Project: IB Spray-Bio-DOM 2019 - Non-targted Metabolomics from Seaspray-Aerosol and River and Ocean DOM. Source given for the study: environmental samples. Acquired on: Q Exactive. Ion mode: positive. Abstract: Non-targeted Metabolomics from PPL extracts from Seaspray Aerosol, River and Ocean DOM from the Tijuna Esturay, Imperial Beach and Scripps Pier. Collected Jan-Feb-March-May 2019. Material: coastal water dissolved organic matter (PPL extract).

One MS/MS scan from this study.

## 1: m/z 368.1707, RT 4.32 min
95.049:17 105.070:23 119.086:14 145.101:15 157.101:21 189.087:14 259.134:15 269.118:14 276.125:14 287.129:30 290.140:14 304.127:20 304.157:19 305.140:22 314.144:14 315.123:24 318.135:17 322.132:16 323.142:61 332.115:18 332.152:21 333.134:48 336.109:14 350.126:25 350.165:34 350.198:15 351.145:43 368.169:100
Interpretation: The ion is C18H26NO7+. Confidence 0.96.
Peaks:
- 368.169: C18H26NO7+ precursor
- 351.145: C18H23O7+ loss of NH3
- 333.134: C18H21O6+ loss of H2O + NH3
- 315.123: C18H19O5+ loss of 2 H2O + NH3
- 305.140: C17H21O5+ loss of CH5NO2
- 287.129: C17H19O4+ loss of CH7NO3
- 269.118: C17H17O3+ loss of CH9NO4
- 259.134: C16H19O3+ loss of C2H7NO4
- 157.101: C12H13+
- 119.086: C9H11+
- 105.070: C8H9+
- 95.049: C6H7O+
